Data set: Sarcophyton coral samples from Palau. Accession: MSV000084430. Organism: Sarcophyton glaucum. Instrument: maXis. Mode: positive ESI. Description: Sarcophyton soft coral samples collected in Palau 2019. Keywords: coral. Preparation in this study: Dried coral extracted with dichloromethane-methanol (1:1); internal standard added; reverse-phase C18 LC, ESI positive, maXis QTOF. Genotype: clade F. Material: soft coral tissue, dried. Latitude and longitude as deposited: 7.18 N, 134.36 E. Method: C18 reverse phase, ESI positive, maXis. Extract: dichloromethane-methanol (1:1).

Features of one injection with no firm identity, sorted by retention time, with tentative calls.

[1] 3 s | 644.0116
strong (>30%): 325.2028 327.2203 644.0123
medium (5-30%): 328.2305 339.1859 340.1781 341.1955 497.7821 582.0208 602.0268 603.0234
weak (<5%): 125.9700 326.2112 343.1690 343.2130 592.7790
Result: Likely inorganic or metal-containing ion. A better scan would help confirm this. Estimated probability 0.78.

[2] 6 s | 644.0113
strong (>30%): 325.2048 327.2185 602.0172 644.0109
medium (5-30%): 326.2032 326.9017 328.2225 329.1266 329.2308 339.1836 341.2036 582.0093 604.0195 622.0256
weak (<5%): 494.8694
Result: Likely inorganic or metal-containing ion. A better scan would help confirm this. Estimated probability 0.78.

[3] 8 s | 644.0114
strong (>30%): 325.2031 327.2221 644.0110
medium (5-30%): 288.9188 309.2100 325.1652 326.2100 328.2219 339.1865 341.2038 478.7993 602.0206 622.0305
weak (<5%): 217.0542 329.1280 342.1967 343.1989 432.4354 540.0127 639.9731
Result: Likely inorganic or metal-containing ion. A better scan would help confirm this. Estimated probability 0.78.

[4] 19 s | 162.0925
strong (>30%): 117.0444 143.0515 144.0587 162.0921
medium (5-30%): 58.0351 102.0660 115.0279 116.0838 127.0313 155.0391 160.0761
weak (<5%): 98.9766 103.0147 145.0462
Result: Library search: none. No formula scored well.

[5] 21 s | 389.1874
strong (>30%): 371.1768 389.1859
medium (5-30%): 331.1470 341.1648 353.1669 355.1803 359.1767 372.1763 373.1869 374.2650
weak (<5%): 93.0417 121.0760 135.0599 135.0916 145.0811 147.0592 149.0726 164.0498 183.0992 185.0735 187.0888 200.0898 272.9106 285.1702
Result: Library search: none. Candidate ion formulas, none certain: C21H26FN2O4+, score 0.58. The first would be C21H25FN2O4 as [M+H]+. Under C21H26FN2O4+: peaks explained: 371.1768 C21H24FN2O3+, 353.1669 C21H22FN2O2+. Losses from the precursor: H2O to 371.1768, CH2O to 359.1767.

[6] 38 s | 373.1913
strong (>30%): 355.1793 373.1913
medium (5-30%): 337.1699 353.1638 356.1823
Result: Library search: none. Candidate ion formulas, none certain: C24H25N2O2+, score 0.90; C16H29N4O4S+, score 0.10. The first would be C24H24N2O2 as [M+H]+. Under C24H25N2O2+: assigned ions: 355.1793 C24H23N2O+, 337.1699 C24H21N2+. Losses from the precursor: H2O to 355.1793, 2 H2O to 337.1699.

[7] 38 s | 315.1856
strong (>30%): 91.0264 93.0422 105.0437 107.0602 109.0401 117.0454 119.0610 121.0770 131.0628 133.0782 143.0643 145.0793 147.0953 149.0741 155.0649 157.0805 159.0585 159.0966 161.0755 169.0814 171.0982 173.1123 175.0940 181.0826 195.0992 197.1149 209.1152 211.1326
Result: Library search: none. No formula scored well. Fragments with one fitting formula: 119.0610 C7H7N2+, 109.0401 C5H5N2O+, 107.0602 C6H7N2+.

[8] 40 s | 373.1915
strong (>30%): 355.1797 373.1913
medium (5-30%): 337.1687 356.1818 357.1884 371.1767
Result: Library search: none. Candidate ion formulas, none certain: C24H25N2O2+, score 0.87. The first would be C24H24N2O2 as [M+H]+. Under C24H25N2O2+: fragment formulas: 355.1797 C24H23N2O+, 337.1687 C24H21N2+. Losses from the precursor: H2O to 355.1797, 2 H2O to 337.1687.

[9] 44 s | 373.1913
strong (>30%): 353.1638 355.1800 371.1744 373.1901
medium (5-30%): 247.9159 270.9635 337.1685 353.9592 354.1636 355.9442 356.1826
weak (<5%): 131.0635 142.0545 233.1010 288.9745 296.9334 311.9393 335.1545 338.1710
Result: Best ion formula, uncertain: C24H25N2O2+. This ion alone may not settle the call.

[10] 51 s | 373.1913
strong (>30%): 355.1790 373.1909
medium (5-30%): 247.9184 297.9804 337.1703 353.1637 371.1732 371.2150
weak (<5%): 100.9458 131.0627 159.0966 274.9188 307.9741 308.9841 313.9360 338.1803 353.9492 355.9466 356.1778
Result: Best ion formula, uncertain: C24H25N2O2+. This ion alone may not settle the call.

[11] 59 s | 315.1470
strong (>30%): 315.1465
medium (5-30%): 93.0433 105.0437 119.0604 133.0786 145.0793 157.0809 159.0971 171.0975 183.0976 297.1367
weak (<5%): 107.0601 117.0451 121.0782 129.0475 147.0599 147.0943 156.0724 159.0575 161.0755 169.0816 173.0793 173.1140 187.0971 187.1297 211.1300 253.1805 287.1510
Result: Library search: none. No formula scored well. Losses from the precursor: H2O to 297.1367, CO to 287.1510. Fragments with one fitting formula: 119.0604 C7H7N2+, 117.0451 C7H5N2+, 107.0601 C6H7N2+.

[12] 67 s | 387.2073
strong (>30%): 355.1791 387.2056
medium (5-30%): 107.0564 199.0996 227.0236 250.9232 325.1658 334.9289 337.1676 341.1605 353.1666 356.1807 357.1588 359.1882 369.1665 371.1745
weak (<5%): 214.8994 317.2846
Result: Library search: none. Candidate ion formulas, none certain: C25H27N2O2+, score 0.30.

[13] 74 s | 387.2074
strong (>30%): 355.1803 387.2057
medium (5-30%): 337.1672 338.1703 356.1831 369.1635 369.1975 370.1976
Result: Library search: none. Candidate ion formulas, none certain: C25H27N2O2+, score 0.86. The first would be C25H26N2O2 as [M+H]+. Under C25H27N2O2+: peaks explained: 369.1975 C25H25N2O+, 355.1803 C24H23N2O+. Losses from the precursor: CH4O to 355.1803.

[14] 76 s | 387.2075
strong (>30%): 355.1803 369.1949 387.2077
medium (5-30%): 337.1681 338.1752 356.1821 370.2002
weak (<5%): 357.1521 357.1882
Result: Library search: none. Candidate ion formulas, none certain: C17H31N4O4S+, score 0.11. Losses from the precursor: CH4O to 355.1803.

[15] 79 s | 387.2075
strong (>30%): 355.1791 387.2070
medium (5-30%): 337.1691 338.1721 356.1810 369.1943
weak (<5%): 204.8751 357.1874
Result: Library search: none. Candidate ion formulas, none certain: C25H27N2O2+, score 0.89. The first would be C25H26N2O2 as [M+H]+. Under C25H27N2O2+: peaks explained: 355.1791 C24H23N2O+, 337.1691 C24H21N2+.

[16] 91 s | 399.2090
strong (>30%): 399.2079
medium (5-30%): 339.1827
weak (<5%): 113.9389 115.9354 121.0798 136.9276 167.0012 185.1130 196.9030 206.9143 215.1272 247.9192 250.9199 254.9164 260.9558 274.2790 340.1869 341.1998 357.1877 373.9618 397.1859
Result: Best ion formula, uncertain: C26H27N2O2+. A better scan would help confirm this.

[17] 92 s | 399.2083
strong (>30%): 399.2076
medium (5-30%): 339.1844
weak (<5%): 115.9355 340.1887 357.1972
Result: Best ion formula, uncertain: C26H27N2O2+. A better scan would help confirm this. Estimated probability 0.68.

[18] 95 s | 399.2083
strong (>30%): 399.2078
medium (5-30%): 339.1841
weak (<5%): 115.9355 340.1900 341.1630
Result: Best ion formula, uncertain: C26H27N2O2+. A better scan would help confirm this.

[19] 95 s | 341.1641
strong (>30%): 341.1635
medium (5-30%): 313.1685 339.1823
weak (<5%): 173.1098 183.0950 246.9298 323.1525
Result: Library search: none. No formula scored well. Losses from the precursor: H2O to 323.1525, CO to 313.1685.
